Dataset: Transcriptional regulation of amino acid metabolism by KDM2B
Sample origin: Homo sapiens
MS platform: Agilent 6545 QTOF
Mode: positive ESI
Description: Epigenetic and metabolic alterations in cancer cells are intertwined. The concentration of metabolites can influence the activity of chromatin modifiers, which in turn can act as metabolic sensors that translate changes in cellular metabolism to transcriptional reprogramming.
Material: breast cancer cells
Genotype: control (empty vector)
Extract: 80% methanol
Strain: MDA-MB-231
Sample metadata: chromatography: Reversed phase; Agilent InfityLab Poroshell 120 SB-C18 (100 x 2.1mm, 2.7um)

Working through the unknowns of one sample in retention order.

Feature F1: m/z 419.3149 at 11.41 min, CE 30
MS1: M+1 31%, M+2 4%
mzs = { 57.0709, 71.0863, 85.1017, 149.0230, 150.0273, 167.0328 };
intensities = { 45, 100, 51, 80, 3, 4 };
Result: Ion C26H43O4+, likely [M+H]+ of C26H42O4; structure open. The call may need more than this one scan. Estimated probability 0.71.

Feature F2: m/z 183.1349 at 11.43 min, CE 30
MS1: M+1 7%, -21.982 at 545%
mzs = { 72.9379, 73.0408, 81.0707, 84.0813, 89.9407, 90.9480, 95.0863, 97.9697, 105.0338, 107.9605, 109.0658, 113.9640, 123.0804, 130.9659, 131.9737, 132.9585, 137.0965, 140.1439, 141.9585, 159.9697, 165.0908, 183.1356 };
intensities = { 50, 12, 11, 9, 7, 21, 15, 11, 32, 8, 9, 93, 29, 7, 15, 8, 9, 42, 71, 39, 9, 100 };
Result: Composition C9H20NaO2+; not identified further. Another ion of the same compound would help confirm this. Some main peaks are unassigned, so the spectrum may be mixed.

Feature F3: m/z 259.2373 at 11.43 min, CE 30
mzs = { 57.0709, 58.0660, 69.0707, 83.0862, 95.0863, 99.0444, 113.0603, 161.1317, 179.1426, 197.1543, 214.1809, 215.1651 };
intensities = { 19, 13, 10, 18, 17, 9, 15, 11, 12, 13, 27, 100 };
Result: Neutral losses: C2H7N to 214.1809. Ion formula probably C14H31N2O2+. The call may need more than this one scan. Some main peaks are unassigned, so the spectrum may be mixed.

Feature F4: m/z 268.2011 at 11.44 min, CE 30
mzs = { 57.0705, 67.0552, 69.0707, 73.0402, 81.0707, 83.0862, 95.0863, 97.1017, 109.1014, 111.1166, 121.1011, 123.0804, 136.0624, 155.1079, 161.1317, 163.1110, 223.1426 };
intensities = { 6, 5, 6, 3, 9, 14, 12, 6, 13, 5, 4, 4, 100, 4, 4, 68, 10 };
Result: Fragments with one fitting formula: 109.1014 C8H13+, 95.0863 C7H11+, 83.0862 C6H11+. Formula: undetermined. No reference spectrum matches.

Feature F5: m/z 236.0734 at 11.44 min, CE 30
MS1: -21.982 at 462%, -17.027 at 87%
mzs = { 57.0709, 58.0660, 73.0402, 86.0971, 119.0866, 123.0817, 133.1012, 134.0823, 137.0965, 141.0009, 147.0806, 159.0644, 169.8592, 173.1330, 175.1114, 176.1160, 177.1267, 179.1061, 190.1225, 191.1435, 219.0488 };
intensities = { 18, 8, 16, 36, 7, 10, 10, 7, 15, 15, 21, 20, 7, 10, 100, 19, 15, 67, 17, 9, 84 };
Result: Neutral losses: NH3 to 219.0488. Composition C12H14NO2S+; not identified further. Another ion of the same compound would help confirm this.

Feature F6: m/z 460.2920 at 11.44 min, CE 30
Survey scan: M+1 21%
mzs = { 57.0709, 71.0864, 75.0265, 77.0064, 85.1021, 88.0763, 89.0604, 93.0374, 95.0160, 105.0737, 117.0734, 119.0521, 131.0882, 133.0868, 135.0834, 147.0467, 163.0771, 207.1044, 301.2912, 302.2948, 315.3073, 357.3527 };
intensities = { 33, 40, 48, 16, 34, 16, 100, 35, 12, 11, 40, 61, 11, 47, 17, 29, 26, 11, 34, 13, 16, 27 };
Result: Fragments with one fitting formula: 133.0868 C6H13O3+, 89.0604 C4H9O2+, 88.0763 C4H10NO+. Formula: undetermined. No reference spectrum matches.

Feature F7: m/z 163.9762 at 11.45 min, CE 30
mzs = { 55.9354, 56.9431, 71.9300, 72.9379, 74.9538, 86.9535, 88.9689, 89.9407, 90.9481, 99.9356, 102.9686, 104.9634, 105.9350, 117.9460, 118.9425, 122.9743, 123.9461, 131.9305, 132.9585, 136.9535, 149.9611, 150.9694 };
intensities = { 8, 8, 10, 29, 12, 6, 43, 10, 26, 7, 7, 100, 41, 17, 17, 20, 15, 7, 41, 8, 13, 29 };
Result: Likely inorganic or metal-containing ion. Estimated probability 0.80.

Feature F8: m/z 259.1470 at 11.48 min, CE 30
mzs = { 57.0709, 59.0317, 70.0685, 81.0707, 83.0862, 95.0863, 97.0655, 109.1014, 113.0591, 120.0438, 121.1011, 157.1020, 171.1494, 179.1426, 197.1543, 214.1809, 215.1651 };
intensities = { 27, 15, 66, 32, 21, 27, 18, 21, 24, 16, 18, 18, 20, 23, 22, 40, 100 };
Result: Fragments with one fitting formula: 109.1014 C8H13+, 95.0863 C7H11+, 83.0862 C6H11+. Formula: undetermined. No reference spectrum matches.
